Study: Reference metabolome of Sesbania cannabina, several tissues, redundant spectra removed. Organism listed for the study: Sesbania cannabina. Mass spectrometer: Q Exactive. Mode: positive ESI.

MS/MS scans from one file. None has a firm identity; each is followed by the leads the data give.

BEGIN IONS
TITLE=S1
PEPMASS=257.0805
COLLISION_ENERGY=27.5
137.0233 100 C7H5O3+ (C8H8O lost)
257.0807 70 precursor
147.0440 34 C9H7O2+ (C6H6O2 lost)
119.0494 16 C8H7O+ (C7H6O3 lost)
91.0547 8 C7H7+ (C8H6O4 lost)
81.0341 8 C5H5O+ (C10H8O3 lost)
239.0700 6 C15H11O3+ (H2O lost)
211.0751 5 C14H11O2+ (CH2O2 lost)
117.0338 4 C8H5O+ (C7H8O3 lost)
145.1012 4
123.0441 3
163.0388 2
242.0573 2
131.0854 2
165.0700 2
155.0337 2
END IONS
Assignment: [M+H]+ of C15H12O4; probably isoliquiritigenin, O=C(C=Cc1ccc(O)cc1)c1ccc(O)cc1O or a near isomer. Class: Linear 1,3-diarylpropanoids.
Candidates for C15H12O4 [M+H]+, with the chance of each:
  isoliquiritigenin, O=C(C=Cc1ccc(O)cc1)c1ccc(O)cc1O: 42%
  Liquiritigenin, O=C1CC(c2ccc(O)cc2)Oc2cc(O)ccc21: 12%
  none of these: 46%

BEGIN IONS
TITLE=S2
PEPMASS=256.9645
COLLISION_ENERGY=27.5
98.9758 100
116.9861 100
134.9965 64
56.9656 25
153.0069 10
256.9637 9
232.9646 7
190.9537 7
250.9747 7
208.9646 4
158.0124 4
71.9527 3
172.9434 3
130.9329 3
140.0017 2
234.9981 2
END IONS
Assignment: Likely inorganic or metal-containing ion.

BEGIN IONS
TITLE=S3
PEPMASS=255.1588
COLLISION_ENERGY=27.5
135.1168 100 C10H15+ (C4H8O4 lost)
67.0550 98 C5H7+ (C9H16O4 lost)
93.0704 96 C7H9+ (C7H14O4 lost)
79.0549 88 C6H7+ (C8H16O4 lost)
57.0343 65 C3H5O+ (C11H18O3 lost)
107.0859 64 C8H11+ (C6H12O4 lost)
81.0705 49 C6H9+ (C8H14O4 lost)
255.1578 42 precursor
91.0547 41 C7H7+ (C7H16O4 lost)
55.0551 32 C4H7+
69.0706 31 C5H9+ (C9H14O4 lost)
83.0498 30 C5H7O+ (C9H16O3 lost)
131.0491 28 C9H7O+ (C5H16O3 lost)
97.0653 25 C6H9O+ (C8H14O3 lost)
98.9846 23
145.1014 22 C11H13+ (C3H10O4 lost)
105.0703 16 C8H9+ (C6H14O4 lost)
95.0497 16 C6H7O+ (C8H16O3 lost)
163.1116 15 C11H15O+ (C3H8O3 lost)
95.0860 14 C7H11+ (C7H12O4 lost)
121.1012 14 C9H13+ (C5H10O4 lost)
97.1017 14 C7H13+ (C7H10O4 lost)
END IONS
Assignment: Ion C14H23O4+, likely [M+H]+ of C14H22O4; structure open.

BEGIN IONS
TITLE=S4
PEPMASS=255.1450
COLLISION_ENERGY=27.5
116.0820 100 C4H10N3O+ (C7H9NO2 lost)
124.0758 69 C7H10NO+ (C4H9N3O2 lost)
74.0607 42 C3H8NO+ (C8H11N3O2 lost)
96.0812 30 C6H10N+ (C5H9N3O3 lost)
98.9846 27
136.1120 24 C9H14N+ (C2H5N3O3 lost)
108.0810 23 C7H10N+ (C4H9N3O3 lost)
58.0408 11
68.0502 11 C4H6N+ (C7H13N3O3 lost)
110.0969 9 C7H12N+ (C4H7N3O3 lost)
255.1443 8 precursor
72.0451 8 C3H6NO+ (C8H13N3O2 lost)
79.0549 8 C6H7+ (C5H12N4O3 lost)
160.0717 8 C5H10N3O3+ (C6H9N lost)
69.0706 7 C5H9+ (C6H10N4O3 lost)
94.0656 7 C6H8N+ (C5H11N3O3 lost)
81.0706 6 C6H9+ (C5H10N4O3 lost)
67.0551 6 C5H7+ (C6H12N4O3 lost)
93.0577 6
134.0964 5 C9H12N+ (C2H7N3O3 lost)
80.0501 5 C5H6N+ (C6H13N3O3 lost)
131.0491 5 C9H7O+ (C2H12N4O2 lost)
END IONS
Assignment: Ion C11H19N4O3+, likely [M+H]+ of C11H18N4O3; structure open.
Candidates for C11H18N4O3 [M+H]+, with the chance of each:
  Pimonidazole, O=[N+]([O-])c1nccn1CC(O)CN1CCCCC1: 11%
  none of these: 89%

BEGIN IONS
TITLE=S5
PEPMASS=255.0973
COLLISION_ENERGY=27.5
123.0555 100 C6H7N2O+ (C5H8O4 lost)
98.9846 16
110.0715 8
85.0291 6 C4H5O2+ (C7H10N2O3 lost)
106.0291 6 C6H4NO+ (C5H11NO4 lost)
144.9981 6
56.9656 5
124.0395 5 C6H6NO2+ (C5H9NO3 lost)
119.0191 5
57.0344 4 C3H5O+ (C8H10N2O4 lost)
73.0293 4
69.0343 3
80.0502 3
133.0493 3
156.0768 3
145.0347 2
163.0087 2
97.0288 2
55.0186 2
115.0394 2
251.0257 2
END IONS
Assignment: Likely Nicotinamide riboside, NC(=O)c1ccc[n+](C2OC(CO)C(O)C2O)c1 (C11H15N2O5, [M]+). Class: Organooxygen compounds.
Candidates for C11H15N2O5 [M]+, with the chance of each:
  Nicotinamide riboside, NC(=O)c1ccc[n+](C2OC(CO)C(O)C2O)c1: 84%
  none of these: 16%

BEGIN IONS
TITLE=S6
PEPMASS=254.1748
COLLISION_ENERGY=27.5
210.1488 100 C12H20NO2+ (C2H4O lost)
254.1750 31 precursor
98.9847 7
164.1435 7 C11H18N+ (C3H6O3 lost)
122.0965 6 C8H12N+ (C6H12O3 lost)
212.1646 6 C12H22NO2+ (C2H2O lost)
93.0704 5 C7H9+ (C7H15NO3 lost)
150.1279 4
108.0812 4
180.1019 4
135.1170 3
151.1355 3
79.0550 3
136.1121 3
107.0858 3
208.1323 3
81.0705 2
168.1019 2
166.0864 2
55.0551 2
END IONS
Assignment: Best ion formula, uncertain: C14H24NO3+.

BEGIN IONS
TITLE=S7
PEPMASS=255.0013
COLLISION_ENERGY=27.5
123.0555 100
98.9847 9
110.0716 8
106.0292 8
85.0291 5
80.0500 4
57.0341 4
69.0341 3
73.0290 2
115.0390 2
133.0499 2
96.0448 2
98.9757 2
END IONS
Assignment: Unknown.

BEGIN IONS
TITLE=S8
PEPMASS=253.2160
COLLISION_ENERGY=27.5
98.9846 100
69.0706 72 C5H9+ (C11H20O2 lost)
81.0705 69 C6H9+ (C10H20O2 lost)
95.0860 62 C7H11+ (C9H18O2 lost)
55.0551 53 C4H7+ (C12H22O2 lost)
83.0861 48 C6H11+ (C10H18O2 lost)
67.0550 46 C5H7+ (C11H22O2 lost)
97.1016 32 C7H13+ (C9H16O2 lost)
93.0704 32 C7H9+ (C9H20O2 lost)
107.0859 32 C8H11+ (C8H18O2 lost)
109.1015 28 C8H13+ (C8H16O2 lost)
121.1013 28 C9H13+ (C7H16O2 lost)
135.1167 24 C10H15+ (C6H14O2 lost)
119.0857 23 C9H11+ (C7H18O2 lost)
217.1950 23 C16H25+ (2 H2O lost)
79.0548 22 C6H7+ (C10H22O2 lost)
91.0547 22 C7H7+ (C9H22O2 lost)
133.1013 20 C10H13+ (C6H16O2 lost)
105.0703 19 C8H9+ (C8H20O2 lost)
135.0805 17 C9H11O+ (C7H18O lost)
57.0707 14 C4H9+ (C12H20O2 lost)
123.1170 14 C9H15+ (C7H14O2 lost)
END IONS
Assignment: Composition C16H29O2+; not identified further.

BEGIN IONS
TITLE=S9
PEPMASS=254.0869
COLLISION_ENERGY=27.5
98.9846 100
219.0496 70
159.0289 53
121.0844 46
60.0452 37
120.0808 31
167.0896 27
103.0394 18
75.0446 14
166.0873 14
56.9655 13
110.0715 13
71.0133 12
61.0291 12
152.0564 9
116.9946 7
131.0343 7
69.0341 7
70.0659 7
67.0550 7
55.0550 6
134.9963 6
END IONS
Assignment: Composition C8H16NO8+; not identified further.

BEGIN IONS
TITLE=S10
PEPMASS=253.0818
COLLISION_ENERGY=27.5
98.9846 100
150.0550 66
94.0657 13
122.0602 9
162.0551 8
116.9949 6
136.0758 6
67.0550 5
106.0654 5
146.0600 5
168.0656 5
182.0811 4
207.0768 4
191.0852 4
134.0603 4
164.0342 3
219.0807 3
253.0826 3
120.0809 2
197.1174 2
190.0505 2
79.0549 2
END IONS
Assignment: Fragments with one fitting formula: 136.0758 C8H10NO+, 122.0602 C7H8NO+, 106.0654 C7H8N+, 94.0657 C6H8N+.

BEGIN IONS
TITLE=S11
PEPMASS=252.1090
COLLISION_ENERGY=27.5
136.0618 100 C5H6N5+ (C5H8O3 lost)
98.9846 51
179.1178 6
123.0558 4
116.9949 3
117.0549 2
111.0556 2
70.0657 2
END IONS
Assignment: [M+H]+ of C10H13N5O3; best candidate, uncertain: Deoxyadenosine, Nc1ncnc2c1ncn2C1CC(O)C(CO)O1.
Candidates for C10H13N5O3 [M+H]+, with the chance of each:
  Deoxyadenosine, Nc1ncnc2c1ncn2C1CC(O)C(CO)O1: 51%
  5'-deoxyadenosine, CC1OC(n2cnc3c(N)ncnc32)C(O)C1O: 5%
  none of these: 44%

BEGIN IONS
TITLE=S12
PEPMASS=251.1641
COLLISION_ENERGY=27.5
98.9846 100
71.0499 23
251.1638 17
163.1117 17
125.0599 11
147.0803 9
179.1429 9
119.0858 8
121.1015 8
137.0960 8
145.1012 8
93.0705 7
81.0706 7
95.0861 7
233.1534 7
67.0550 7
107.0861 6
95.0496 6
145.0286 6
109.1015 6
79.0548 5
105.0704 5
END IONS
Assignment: Ion C15H23O3+, likely [M+H]+ of C15H22O3; structure open. Much of the strong signal is not assigned to this ion.

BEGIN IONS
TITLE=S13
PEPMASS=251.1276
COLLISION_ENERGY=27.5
98.9846 100
187.1117 34 C13H15O+ (CH2O2 + H2O lost)
145.1012 28 C11H13+ (C3H6O4 lost)
105.0702 18 C8H9+ (C6H10O4 lost)
215.1065 17 C14H15O2+ (2 H2O lost)
81.0705 15 C6H9+ (C8H10O4 lost)
137.0597 15 C8H9O2+ (C6H10O2 lost)
173.0959 12 C12H13O+ (C2H6O3 lost)
131.0855 11 C10H11+ (C4H8O4 lost)
233.1174 11 C14H17O3+ (H2O lost)
159.1169 11 C12H15+ (C2H4O4 lost)
109.0651 10 C7H9O+ (C7H10O3 lost)
205.1226 10 C13H17O2+ (CH2O2 lost)
93.0703 9 C7H9+ (C7H10O4 lost)
191.1066 9 C12H15O2+ (C2H4O2 lost)
91.0547 9 C7H7+ (C7H12O4 lost)
79.0548 8 C6H7+ (C8H12O4 lost)
95.0496 8 C6H7O+ (C8H12O3 lost)
67.0549 7 C5H7+ (C9H12O4 lost)
121.0650 7 C8H9O+ (C6H10O3 lost)
251.1284 7 precursor
117.0701 6 C9H9+ (C5H10O4 lost)
END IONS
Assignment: Composition C14H19O4+; not identified further.

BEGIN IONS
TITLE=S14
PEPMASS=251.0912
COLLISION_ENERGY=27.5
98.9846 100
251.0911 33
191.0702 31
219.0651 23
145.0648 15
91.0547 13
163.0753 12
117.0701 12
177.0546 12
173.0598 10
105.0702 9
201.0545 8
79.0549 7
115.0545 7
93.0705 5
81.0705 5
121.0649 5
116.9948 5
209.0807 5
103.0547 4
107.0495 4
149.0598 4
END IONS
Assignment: Mass differences fit CH4O to 219.0651, C2H4O2 to 191.0702. Fragments with one fitting formula: 121.0649 C8H9O+, 117.0701 C9H9+, 115.0545 C9H7+, 105.0702 C8H9+, 93.0705 C7H9+, 91.0547 C7H7+.

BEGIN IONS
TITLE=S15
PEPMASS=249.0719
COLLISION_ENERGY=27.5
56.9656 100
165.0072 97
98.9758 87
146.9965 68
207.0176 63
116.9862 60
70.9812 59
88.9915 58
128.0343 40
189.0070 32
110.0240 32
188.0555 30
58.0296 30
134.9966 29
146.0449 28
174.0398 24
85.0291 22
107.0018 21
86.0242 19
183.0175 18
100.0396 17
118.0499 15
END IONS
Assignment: Mass differences fit C2H5NO2 to 174.0398. Fragments with one fitting formula: 174.0398 C6H8NO5+, 146.0449 C5H8NO4+, 128.0343 C5H6NO3+, 118.0499 C4H8NO3+, 110.0240 C5H4NO2+, 100.0396 C4H6NO2+, 86.0242 C3H4NO2+.

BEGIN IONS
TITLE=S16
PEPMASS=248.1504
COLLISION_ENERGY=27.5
216.1243 100 C11H14N5+ (CH4O lost)
248.1505 93 precursor
71.0499 57 C4H7O+ (C8H11N5 lost)
113.0964 14 C7H13O+ (C5H5N5 lost)
136.0617 12 C5H6N5+ (C7H12O lost)
81.0705 8 C6H9+ (C6H9N5O lost)
146.0459 7 C6H4N5+ (C6H14O lost)
174.0773 4
148.0617 2
79.0549 2
85.0291 2
END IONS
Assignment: Ion C12H18N5O+, likely [M+H]+ of C12H17N5O; structure open. Class: Imidazopyrimidines.
Candidates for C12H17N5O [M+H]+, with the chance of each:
  N-(3-methoxycyclohexyl)-7H-purin-6-amine, COC1CCCC(Nc2ncnc3nc[nH]c23)C1: 13%
  N-(3-methoxy-2,2-dimethylcyclobutyl)-7H-purin-6-amine, COC1CC(Nc2ncnc3nc[nH]c23)C1(C)C: 8%
  none of these: 79%

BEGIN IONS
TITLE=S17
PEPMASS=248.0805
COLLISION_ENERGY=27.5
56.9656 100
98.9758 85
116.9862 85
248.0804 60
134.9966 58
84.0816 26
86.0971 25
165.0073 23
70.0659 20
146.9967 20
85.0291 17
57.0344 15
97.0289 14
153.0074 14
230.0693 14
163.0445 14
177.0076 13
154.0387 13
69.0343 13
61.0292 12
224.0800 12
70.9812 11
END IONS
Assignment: Likely calcium adduct ion: CaC8H18NO5+.

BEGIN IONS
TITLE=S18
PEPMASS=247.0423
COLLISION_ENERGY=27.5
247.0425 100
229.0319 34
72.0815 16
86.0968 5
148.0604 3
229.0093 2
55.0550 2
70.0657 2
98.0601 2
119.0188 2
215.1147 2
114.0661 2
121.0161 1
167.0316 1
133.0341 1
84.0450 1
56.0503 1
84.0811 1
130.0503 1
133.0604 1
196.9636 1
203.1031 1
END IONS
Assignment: Mass differences fit H2O to 229.0319.

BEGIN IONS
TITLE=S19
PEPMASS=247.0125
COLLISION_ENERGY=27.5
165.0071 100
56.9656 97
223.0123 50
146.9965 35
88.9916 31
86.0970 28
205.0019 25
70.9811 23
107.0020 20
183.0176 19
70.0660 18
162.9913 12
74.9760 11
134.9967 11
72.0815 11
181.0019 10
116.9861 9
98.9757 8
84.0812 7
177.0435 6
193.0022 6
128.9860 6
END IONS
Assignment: Likely calcium adduct ion: CaC7H11O7+.

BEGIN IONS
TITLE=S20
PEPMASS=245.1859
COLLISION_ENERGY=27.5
86.0970 100 C5H12N+ (C7H13NO3 lost)
69.0706 12 C5H9+ (C7H16N2O3 lost)
END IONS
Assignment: Tentatively H-Leu-Ile-OH, CCC(C)C(NC(=O)C(N)CC(C)C)C(=O)O or a related isomer (C12H24N2O3, [M+H]+). Class: Carboxylic acids and derivatives.
Candidates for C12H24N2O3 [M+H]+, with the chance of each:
  Isoleucylisoleucine, CCC(C)C(N)C(=O)NC(C(=O)O)C(C)CC: 6%
  Leucylleucine, CC(C)CC(N)C(=O)NC(CC(C)C)C(=O)O: 5%
  H-Leu-Ile-OH, CCC(C)C(NC(=O)C(N)CC(C)C)C(=O)O: 5%
  H-Ile-Leu-OH, CCC(C)C(N)C(=O)NC(CC(C)C)C(=O)O: 4%
  none of these: 80%

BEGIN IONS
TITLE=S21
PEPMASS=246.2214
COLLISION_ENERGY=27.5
246.2213 100 precursor
176.1433 54 C12H18N+ (C5H10 lost)
118.0653 10 C8H8N+ (C9H20 lost)
132.0808 4 C9H10N+ (C8H18 lost)
146.0964 4 C10H12N+ (C7H16 lost)
88.0763 3
70.0659 2 C4H8N+ (C13H20 lost)
133.0887 2
57.0708 1
106.0867 1
202.1587 1
71.0862 1
177.1469 1
188.1437 1
END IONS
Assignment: Ion C17H28N+, likely [M+H]+ of C17H27N; structure open.

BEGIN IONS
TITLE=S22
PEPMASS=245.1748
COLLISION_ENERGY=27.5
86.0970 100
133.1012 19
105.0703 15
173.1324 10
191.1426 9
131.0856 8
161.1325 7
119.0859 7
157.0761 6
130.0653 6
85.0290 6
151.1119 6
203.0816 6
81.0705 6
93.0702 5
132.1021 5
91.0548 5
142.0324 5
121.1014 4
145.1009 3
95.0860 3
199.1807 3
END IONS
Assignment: Fragments with one fitting formula: 157.0761 C10H9N2+, 130.0653 C9H8N+, 86.0970 C5H12N+, 85.0290 C4H5O2+. Commonly read as 86.0970 (leucine or isoleucine immonium), though other structures fit.
